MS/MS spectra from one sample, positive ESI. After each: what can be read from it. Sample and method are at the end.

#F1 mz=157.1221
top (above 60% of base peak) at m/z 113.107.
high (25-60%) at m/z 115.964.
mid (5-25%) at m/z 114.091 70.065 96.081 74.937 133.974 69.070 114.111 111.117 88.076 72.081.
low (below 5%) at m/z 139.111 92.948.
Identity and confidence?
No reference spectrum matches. Formula: undetermined. Small ions: 114.091 C6H12NO+, 113.107 C6H13N2+, 111.117 C8H15+, 96.081 C6H10N+, 88.076 C4H10NO+, 69.070 C5H9+. The spectrum may be mixed. RT 18.6 min. CE 40.

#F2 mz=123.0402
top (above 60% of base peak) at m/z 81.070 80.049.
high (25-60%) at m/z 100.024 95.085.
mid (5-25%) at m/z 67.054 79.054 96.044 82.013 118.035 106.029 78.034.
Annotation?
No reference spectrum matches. Formula: undetermined. Small ions: 67.054 C5H7+. The spectrum may be mixed. RT 18.6 min. CE 40.

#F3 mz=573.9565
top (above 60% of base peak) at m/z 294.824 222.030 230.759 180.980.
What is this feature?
Reads as inorganic or metal-containing ion. Confidence 0.65. RT 18.6 min. CE 40.

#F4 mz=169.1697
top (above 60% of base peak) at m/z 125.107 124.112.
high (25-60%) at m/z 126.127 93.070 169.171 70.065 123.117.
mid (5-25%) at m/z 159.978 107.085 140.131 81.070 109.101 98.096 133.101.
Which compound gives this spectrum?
C10H21N2+; most likely C10H20N2 as [M+H]+. No structure assigned. Confidence 0.81. The spectrum may be mixed. RT 18.6 min. CE 40.
Annotated peaks: 169.171 = precursor; 126.127 = C8H16N+; 125.107 = C7H13N2+; 124.112 = C8H14N+; 123.117 = C9H15+; 109.101 = C8H13+; 98.096 = C6H12N+; 81.070 = C6H9+; 70.065 = C4H8N+

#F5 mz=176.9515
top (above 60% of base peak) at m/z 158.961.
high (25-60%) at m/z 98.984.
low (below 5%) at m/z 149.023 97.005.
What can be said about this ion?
Reads as inorganic or metal-containing ion. Confidence 0.80. The spectrum may be mixed. RT 18.6 min. CE 40.

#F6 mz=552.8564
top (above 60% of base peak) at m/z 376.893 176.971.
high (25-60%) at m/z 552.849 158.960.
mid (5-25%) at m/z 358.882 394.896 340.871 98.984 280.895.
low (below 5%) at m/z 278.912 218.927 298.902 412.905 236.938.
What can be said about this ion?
Reads as inorganic or metal-containing ion. Confidence 0.80. The spectrum may be mixed. RT 18.7 min. CE 40.

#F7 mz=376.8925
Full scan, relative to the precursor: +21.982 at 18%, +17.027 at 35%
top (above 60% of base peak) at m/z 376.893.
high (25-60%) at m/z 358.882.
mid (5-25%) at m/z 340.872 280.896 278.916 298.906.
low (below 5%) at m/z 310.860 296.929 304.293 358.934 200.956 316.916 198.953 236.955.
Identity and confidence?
Reads as inorganic or metal-containing ion. Confidence 0.80. RT 18.7 min. CE 40.

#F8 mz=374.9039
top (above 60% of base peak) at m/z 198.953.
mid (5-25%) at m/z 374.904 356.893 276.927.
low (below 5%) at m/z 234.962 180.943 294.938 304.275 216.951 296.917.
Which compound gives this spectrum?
Reads as inorganic or metal-containing ion. Confidence 0.80. The spectrum may be mixed. RT 18.7 min. CE 40.

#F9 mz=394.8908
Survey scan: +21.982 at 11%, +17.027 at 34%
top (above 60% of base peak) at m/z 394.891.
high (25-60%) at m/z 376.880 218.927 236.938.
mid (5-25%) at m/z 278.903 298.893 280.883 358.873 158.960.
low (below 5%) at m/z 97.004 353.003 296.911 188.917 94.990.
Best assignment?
Reads as inorganic or metal-containing ion. Confidence 0.80. RT 18.7 min. CE 40.

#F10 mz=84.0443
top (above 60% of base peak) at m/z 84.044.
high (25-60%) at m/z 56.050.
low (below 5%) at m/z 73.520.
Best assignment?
C4H6NO+; most likely C4H5NO as [M+H]+. No structure assigned. This scan alone may not settle the call. Confidence 0.75. RT 18.7 min. CE 40.
Annotated peaks: 84.044 = precursor; 56.050 = C3H6N+

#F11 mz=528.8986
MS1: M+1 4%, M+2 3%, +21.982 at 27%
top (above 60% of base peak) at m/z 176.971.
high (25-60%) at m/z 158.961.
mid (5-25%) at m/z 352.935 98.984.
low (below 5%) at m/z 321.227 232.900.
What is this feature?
Reads as inorganic or metal-containing ion. Confidence 0.80. RT 18.7 min. CE 40.

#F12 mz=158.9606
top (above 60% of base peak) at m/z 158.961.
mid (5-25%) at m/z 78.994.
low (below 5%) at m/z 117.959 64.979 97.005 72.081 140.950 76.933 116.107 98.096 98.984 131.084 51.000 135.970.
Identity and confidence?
Ion formula CH5O5P2+; adduct and structure open. Another ion of the same compound would help confirm this. RT 18.8 min. CE 40.

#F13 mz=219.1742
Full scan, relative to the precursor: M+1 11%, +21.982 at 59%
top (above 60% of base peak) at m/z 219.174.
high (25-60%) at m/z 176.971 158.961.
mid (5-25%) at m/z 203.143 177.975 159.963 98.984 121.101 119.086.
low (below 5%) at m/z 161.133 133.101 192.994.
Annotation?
Ion formula probably C15H23O+. RT 18.8 min. CE 40.

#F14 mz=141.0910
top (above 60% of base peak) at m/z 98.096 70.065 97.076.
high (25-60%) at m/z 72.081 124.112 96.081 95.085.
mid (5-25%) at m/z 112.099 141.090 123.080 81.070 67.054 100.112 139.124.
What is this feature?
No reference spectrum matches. Formula: undetermined. Precursor loses CH2O2 to 95.085. Small ions: 123.080 C8H11O+, 97.076 C5H9N2+, 96.081 C6H10N+, 95.085 C7H11+, 81.070 C6H9+, 72.081 C4H10N+, 70.065 C4H8N+, 67.054 C5H7+. Commonly read as 70.065 (proline immonium), though other structures fit. The spectrum may be mixed. RT 18.8 min. CE 40.

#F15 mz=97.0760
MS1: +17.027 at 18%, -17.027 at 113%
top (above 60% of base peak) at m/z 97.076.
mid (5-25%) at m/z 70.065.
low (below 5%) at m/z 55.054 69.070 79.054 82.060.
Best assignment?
C5H9N2+; most likely C5H8N2 as [M+H]+. No structure assigned. Confidence 0.87. RT 18.8 min. CE 40.
Annotated peaks: 97.076 = precursor; 70.065 = C4H8N+; 55.054 = C4H7+
Candidates for C5H8N2 [M+H]+, with the chance of each: Pyrrolidine-1-carbonitrile, N#CN1CCCC1 0.09; 4,5-dimethyl-1H-imidazole, Cc1nc[nH]c1C 0.06; not listed 0.85

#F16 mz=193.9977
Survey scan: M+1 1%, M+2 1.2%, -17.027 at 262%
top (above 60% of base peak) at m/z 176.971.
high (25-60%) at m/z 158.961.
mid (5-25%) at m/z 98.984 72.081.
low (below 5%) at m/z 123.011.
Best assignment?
Likely Medronic acid, O=P(O)(O)CP(=O)(O)O (CH6O6P2, [M+NH4]+). Likely class: Organic phosphonic acids and derivatives. Confidence 0.80. RT 18.8 min. CE 40.
Annotated peaks: 176.971 = CH7O6P2+; 158.961 = CH5O5P2+
Candidates for CH6O6P2 [M+NH4]+, with the chance of each: Medronic acid, O=P(O)(O)CP(=O)(O)O 0.80; not listed 0.20

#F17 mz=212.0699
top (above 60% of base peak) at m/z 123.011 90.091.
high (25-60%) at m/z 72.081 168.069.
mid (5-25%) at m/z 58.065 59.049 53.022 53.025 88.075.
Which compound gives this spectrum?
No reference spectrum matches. Formula: undetermined. Small ions: 90.091 C4H12NO+, 88.075 C4H10NO+, 72.081 C4H10N+, 59.049 C3H7O+, 58.065 C3H8N+. The spectrum may be mixed. RT 18.8 min. CE 40.

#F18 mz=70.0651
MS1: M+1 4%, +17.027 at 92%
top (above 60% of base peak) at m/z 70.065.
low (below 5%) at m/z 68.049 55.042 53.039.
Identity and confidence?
Ion formula C4H8N+; adduct and structure open. Confidence 1.00. RT 18.8 min. CE 40.
Annotated peaks: 70.065 = precursor; 53.039 = C4H5+

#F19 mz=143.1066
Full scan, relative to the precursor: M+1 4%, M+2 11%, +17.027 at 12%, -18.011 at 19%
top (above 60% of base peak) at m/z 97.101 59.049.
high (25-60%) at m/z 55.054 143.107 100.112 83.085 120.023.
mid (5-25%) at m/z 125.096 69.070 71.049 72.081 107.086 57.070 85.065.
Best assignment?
C8H15O2+; most likely C8H14O2 as [M+H]+. No structure assigned. Confidence 0.71. RT 18.8 min. CE 40.
Annotated peaks: 143.107 = precursor; 125.096 = C8H13O+; 107.086 = C8H11+; 97.101 = C7H13+; 85.065 = C5H9O+; 83.085 = C6H11+; 71.049 = C4H7O+; 69.070 = C5H9+; 59.049 = C3H7O+; 57.070 = C4H9+; 55.054 = C4H7+

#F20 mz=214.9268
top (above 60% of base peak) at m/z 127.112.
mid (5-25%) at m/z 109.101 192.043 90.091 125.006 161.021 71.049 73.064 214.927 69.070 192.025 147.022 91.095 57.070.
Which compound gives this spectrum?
Ion formula CH6KO6P2+; adduct and structure open. Another ion of the same compound would help confirm this. Much of the strong signal is not assigned to this ion. The spectrum may be mixed. RT 18.8 min. CE 40.

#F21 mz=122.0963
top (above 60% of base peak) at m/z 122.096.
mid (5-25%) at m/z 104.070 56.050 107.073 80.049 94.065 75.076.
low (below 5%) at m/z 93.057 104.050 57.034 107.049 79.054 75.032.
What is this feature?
C8H12N+; most likely C8H11N as [M+H]+. No structure assigned. Confidence 0.99. The spectrum may be mixed. RT 18.8 min. CE 40.
Annotated peaks: 122.096 = precursor; 107.073 = C7H9N+•; 94.065 = C6H8N+; 93.057 = C6H7N+•; 80.049 = C5H6N+; 79.054 = C6H7+; 56.050 = C3H6N+
Candidates for C8H11N [M+H]+, with the chance of each: 5-Ethyl-2-methylpyridine, CCc1ccc(C)nc1 0.04; 4-Propylpyridine, CCCc1ccncc1 0.04; Propylpyridine, CCCc1ccccn1 0.04; N-ethylaniline, CCNc1ccccc1 0.04; 3-Propylpyridine, CCCc1cccnc1 0.04; not listed 0.80

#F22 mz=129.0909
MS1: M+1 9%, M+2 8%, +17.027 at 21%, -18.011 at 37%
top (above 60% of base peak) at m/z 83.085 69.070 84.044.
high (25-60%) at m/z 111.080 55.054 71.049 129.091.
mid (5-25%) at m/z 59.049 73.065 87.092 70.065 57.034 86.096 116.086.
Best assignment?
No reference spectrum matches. Formula: undetermined. Precursor loses H2O to 111.080, CH2O2 to 83.085, C2H4O2 to 69.070. Small ions: 111.080 C7H11O+, 87.092 C4H11N2+, 84.044 C4H6NO+, 83.085 C6H11+, 73.065 C4H9O+, 71.049 C4H7O+, 70.065 C4H8N+, 69.070 C5H9+, 59.049 C3H7O+, 57.034 C3H5O+, 55.054 C4H7+. Commonly read as 84.044 (glutamate or glutamine fragment), though other structures fit. RT 18.8 min. CE 40.

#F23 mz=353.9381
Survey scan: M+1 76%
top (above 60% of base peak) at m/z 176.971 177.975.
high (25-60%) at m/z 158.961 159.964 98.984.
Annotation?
Reads as inorganic or metal-containing ion. Confidence 0.80. RT 18.8 min. CE 40.

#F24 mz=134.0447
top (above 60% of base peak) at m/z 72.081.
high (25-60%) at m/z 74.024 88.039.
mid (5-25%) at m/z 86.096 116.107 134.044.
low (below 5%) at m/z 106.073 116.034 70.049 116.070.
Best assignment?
Ion formula C4H8NO4+; adduct and structure open. This scan alone may not settle the call. The spectrum may be mixed. RT 18.8 min. CE 40.

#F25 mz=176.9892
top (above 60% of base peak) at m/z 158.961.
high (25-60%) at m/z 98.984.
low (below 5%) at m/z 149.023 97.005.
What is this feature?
Reads as inorganic or metal-containing ion. Confidence 0.80. The spectrum may be mixed. RT 18.8 min. CE 40.

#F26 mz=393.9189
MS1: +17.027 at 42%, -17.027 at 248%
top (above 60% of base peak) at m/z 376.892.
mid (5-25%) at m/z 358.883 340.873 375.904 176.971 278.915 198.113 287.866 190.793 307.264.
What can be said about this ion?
Reads as inorganic or metal-containing ion. Confidence 0.80. RT 18.8 min. CE 40.

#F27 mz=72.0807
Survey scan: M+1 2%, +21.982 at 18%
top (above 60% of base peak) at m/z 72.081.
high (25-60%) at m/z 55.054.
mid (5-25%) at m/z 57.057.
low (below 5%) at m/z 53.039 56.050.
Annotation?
Ion formula C4H10N+; adduct and structure open. Confidence 1.00. RT 18.9 min. CE 40.
Annotated peaks: 72.081 = precursor; 55.054 = C4H7+

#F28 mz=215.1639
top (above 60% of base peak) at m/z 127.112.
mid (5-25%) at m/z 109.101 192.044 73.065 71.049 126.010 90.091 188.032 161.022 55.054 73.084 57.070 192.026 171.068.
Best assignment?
C12H23O3+; most likely C12H22O3 as [M+H]+. No structure assigned. This scan alone may not settle the call. Confidence 0.71. The spectrum may be mixed. RT 18.9 min. CE 40.
Annotated peaks: 127.112 = C8H15O+; 109.101 = C8H13+; 73.065 = C4H9O+; 71.049 = C4H7O+; 57.070 = C4H9+; 55.054 = C4H7+

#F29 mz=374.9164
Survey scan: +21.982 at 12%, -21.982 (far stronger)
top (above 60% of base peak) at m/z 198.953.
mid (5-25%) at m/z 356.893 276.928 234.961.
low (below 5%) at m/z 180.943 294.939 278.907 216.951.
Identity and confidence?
Reads as inorganic or metal-containing ion. Confidence 0.80. RT 18.9 min. CE 40.

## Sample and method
MS platform: Thermo Q Exactive HF-X Orbitrap
Study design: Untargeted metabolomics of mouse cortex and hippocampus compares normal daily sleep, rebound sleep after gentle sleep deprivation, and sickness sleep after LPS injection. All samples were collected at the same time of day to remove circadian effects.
Run type: pooled QC
Method: data-dependent MS/MS, positive mode
Run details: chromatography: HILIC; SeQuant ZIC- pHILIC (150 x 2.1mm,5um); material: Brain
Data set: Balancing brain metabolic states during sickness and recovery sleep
